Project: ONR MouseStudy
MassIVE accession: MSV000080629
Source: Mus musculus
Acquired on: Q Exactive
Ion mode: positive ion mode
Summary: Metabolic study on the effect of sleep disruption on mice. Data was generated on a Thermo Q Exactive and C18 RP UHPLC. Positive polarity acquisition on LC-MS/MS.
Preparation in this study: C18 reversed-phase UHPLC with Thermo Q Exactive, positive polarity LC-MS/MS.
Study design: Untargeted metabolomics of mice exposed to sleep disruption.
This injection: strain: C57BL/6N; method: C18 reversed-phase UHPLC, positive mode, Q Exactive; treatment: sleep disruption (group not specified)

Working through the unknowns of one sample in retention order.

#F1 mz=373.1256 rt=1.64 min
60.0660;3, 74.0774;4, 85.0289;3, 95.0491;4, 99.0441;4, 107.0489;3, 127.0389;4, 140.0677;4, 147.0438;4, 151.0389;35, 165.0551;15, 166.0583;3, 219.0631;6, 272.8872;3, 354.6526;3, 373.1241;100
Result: Low-mass fragments fit 99.0441 C5H7O2+, 95.0491 C6H7O+, 85.0289 C4H5O2+.

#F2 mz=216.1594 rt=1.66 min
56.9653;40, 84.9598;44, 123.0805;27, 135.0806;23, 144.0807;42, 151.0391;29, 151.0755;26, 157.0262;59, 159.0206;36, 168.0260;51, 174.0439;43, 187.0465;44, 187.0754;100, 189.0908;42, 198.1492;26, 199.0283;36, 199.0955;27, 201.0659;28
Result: Tentative composition C11H22NO3+. Much of the strong signal is not assigned to this ion.

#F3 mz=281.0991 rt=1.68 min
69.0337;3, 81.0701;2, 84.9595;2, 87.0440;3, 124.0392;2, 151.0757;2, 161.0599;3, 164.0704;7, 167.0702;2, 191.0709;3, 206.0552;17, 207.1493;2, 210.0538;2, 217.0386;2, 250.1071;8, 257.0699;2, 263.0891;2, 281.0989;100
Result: Tentative composition C12H18NaO6+.
Peak formulas, by exact mass: 281.0989: precursor; 263.0891: C12H16NaO5+ (loss of H2O); 206.0552: C9H11NaO4+•; 191.0709: C11H11O3+ (loss of CH7NaO3); 167.0702: C9H11O3+; 161.0599: C10H9O2+; 151.0757: C9H11O2+; 87.0440: C4H7O2+; 81.0701: C6H9+; 69.0337: C4H5O+

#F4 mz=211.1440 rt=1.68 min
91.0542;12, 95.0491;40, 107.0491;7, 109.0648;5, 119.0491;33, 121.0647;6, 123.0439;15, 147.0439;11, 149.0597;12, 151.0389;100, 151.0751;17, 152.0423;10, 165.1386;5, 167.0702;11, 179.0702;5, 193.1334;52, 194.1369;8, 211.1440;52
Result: C11H19N2O2+; most likely C11H18N2O2 as [M+H]+. No structure assigned.
Peak formulas, by exact mass: 211.1440: precursor; 193.1334: C11H17N2O+ (loss of H2O); 165.1386: C10H17N2+ (loss of CH2O2); 151.0751: C9H11O2+ (loss of C2H8N2); 123.0439: C7H7O2+ (loss of C4H12N2); 121.0647: C8H9O+ (loss of C3H10N2O); 119.0491: C8H7O+ (loss of C3H12N2O); 109.0648: C7H9O+; 107.0491: C7H7O+; 95.0491: C6H7O+; 91.0542: C7H7+
Ranked candidates for C11H18N2O2 [M+H]+: 26% 8-(1H-imidazol-5-yl)octanoic acid, O=C(O)CCCCCCCc1cnc[nH]1; 74% none of these

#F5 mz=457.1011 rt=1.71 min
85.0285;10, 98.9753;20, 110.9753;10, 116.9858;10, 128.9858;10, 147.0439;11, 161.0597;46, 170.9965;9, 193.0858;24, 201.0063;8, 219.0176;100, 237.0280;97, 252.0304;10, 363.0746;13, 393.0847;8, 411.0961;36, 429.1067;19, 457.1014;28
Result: Reads as calcium adduct ion (CaC18H25O11+).

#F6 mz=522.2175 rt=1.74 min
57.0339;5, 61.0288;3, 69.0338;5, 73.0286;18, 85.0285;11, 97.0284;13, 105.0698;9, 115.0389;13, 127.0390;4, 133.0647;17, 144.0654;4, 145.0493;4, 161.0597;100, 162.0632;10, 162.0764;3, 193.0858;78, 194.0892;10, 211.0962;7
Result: Tentatively COc1cc(C=CCO)cc(OC)c1OC1OC(CO)C(O)C(O)C1OC1OCC(O)(CO)C1O or a related isomer (C22H32O13, [M+NH4]+). Class: Organooxygen compounds.
Peak formulas, by exact mass: 211.0962: C11H15O4+; 193.0858: C11H13O3+; 161.0597: C10H9O2+; 145.0493: C6H9O4+; 133.0647: C9H9O+; 127.0390: C6H7O3+; 115.0389: C5H7O3+; 105.0698: C8H9+; 97.0284: C5H5O2+; 85.0285: C4H5O2+; 73.0286: C3H5O2+; 69.0338: C4H5O+; 57.0339: C3H5O+
Ranked candidates for C22H32O13 [M+NH4]+: 28% Tinosinen, COc1cc(C=CCO)cc(OC)c1OC1OC(CO)C(O)C(OC2OCC(O)(CO)C2O)C1O; 19% COc1cc(C=CCO)cc(OC)c1OC1OC(CO)C(O)C(O)C1OC1OCC(O)(CO)C1O; 5% COc1cc(C=CCO)cc(OC2OC(CO)C(O)C(O)C2OC2OCC(O)(CO)C2O)c1OC; 5% COc1cc(C=CCO)cc(OC)c1OC1OCC(O)(COC2OC(CO)C(O)C(O)C2O)C1O; 5% COc1cc(C=CCO)cc(OC)c1OC1OC(COC2OCC(O)(CO)C2O)C(O)C(O)C1O; 38% none of these

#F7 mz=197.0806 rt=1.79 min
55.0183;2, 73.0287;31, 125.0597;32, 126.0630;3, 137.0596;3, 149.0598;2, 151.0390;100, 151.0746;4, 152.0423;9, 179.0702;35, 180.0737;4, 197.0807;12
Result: Tentatively beta-Hydroxypropiovanillone, COc1cc(C(=O)CCO)ccc1O (C10H12O4, [M+H]+). Class: Organooxygen compounds.
Peak formulas, by exact mass: 197.0807: precursor; 179.0702: C10H11O3+ (loss of H2O); 151.0746: C9H11O2+ (loss of CH2O2); 151.0390: C8H7O3+ (loss of C2H6O); 125.0597: C7H9O2+ (loss of C3H4O2); 73.0287: C3H5O2+
Ranked candidates for C10H12O4 [M+H]+: 57% beta-Hydroxypropiovanillone, COc1cc(C(=O)CCO)ccc1O; 3% 3-hydroxy-1-(3-hydroxy-4-methoxyphenyl)propan-1-one, COc1ccc(C(=O)CCO)cc1O; 40% none of these

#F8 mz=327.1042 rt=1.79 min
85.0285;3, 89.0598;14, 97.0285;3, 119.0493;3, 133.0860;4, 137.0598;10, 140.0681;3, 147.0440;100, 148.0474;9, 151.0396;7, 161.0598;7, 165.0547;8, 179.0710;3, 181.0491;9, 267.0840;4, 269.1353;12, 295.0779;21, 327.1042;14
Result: Tentative composition C13H20NaO8+. Another ion of the same compound would help confirm this.
Peak formulas, by exact mass: 327.1042: precursor; 295.0779: C12H16NaO7+ (loss of CH4O); 181.0491: C9H9O4+; 165.0547: C9H9O3+; 161.0598: C10H9O2+; 151.0396: C8H7O3+; 147.0440: C9H7O2+; 89.0598: C4H9O2+

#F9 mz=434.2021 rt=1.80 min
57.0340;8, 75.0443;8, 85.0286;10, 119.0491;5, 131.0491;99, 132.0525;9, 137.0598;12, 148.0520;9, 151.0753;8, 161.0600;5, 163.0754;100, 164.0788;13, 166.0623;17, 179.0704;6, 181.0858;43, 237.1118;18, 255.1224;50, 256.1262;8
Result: Tentatively COc1cc(C=CCO)ccc1OC(CO)COC1OC(CO)C(O)C(O)C1O or a related isomer (C19H28O10, [M+NH4]+).
Peak formulas, by exact mass: 255.1224: C13H19O5+; 237.1118: C13H17O4+; 181.0858: C10H13O3+; 179.0704: C10H11O3+; 166.0623: C9H10O3+•; 163.0754: C10H11O2+; 161.0600: C10H9O2+; 151.0753: C9H11O2+; 131.0491: C9H7O+; 119.0491: C8H7O+; 85.0286: C4H5O2+; 75.0443: C3H7O2+; 57.0340: C3H5O+
Ranked candidates for C19H28O10 [M+NH4]+: 28% COc1cc(C=CCO)ccc1OC(CO)COC1OC(CO)C(O)C(O)C1O; 13% COc1cc(C=CCOC(CO)COC2OC(CO)C(O)C(O)C2O)ccc1O; 59% none of these

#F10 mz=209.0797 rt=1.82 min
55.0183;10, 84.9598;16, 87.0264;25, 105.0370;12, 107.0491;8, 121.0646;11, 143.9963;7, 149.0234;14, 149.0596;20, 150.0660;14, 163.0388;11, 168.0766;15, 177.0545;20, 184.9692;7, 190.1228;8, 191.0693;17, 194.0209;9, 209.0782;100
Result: Precursor loses H2O to 191.0693, CH4O to 177.0545, C2H6O to 163.0388, C2H4O2 to 149.0596. Low-mass fragments fit 168.0766 C7H10N3O2+, 107.0491 C7H7O+, 55.0183 C3H3O+.

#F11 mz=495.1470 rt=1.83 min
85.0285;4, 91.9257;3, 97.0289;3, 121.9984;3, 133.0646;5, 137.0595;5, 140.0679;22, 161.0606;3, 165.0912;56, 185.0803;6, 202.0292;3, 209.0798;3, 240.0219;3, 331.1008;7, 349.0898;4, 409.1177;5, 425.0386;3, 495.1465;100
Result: C21H28NaO12+; most likely C21H28O12 as [M+Na]+. No structure assigned. This scan alone may not settle the call.
Peak formulas, by exact mass: 495.1465: precursor; 349.0898: C15H18NaO8+; 209.0798: C11H13O4+; 185.0803: C9H13O4+; 165.0912: C10H13O2+; 161.0606: C10H9O2+; 133.0646: C9H9O+; 97.0289: C5H5O2+; 85.0285: C4H5O2+
Ranked candidates for C21H28O12 [M+Na]+: 25% CC1OC(OCC2OC(OC(=O)C=Cc3ccc(O)cc3)C(O)C(O)C2O)C(O)C(O)C1O; 75% none of these

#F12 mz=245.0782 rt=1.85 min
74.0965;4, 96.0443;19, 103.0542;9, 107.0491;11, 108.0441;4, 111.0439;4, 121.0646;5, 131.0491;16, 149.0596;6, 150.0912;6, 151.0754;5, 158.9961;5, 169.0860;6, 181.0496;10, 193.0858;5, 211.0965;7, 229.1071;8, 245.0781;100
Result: Tentative composition C12H14NaO4+.
Peak formulas, by exact mass: 245.0781: precursor; 193.0858: C11H13O3+ (loss of CHNaO); 181.0496: C9H9O4+ (loss of C3H5Na); 169.0860: C9H13O3+ (loss of C3HNaO); 151.0754: C9H11O2+ (loss of C3H3NaO2); 149.0596: C9H9O2+ (loss of C3H5NaO2); 131.0491: C9H7O+; 121.0646: C8H9O+; 111.0439: C6H7O2+; 107.0491: C7H7O+; 103.0542: C8H7+
Ranked candidates for C12H14O4 [M+Na]+: 10% Dillapiole, C=CCc1cc2c(c(OC)c1OC)OCO2; 90% none of these

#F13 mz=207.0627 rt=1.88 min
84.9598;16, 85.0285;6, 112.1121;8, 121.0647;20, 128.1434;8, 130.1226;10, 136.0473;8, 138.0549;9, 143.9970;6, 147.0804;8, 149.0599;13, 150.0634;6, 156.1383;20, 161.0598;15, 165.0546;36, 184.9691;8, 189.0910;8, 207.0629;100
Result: C9H12NaO4+; most likely C9H12O4 as [M+Na]+. No structure assigned.

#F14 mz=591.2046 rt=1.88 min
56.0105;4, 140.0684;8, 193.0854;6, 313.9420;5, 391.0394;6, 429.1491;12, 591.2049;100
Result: Tentative composition C27H36NaO13+. This scan alone may not settle the call.

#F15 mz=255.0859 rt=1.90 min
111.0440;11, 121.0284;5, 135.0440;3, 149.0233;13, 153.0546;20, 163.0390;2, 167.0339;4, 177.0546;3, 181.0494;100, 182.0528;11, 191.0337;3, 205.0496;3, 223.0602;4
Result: C12H15O6+; most likely C12H14O6 as [M+H]+. No structure assigned.
Peak formulas, by exact mass: 181.0494: C9H9O4+ (loss of C3H6O2); 153.0546: C8H9O3+; 149.0233: C8H5O3+; 121.0284: C7H5O2+; 111.0440: C6H7O2+
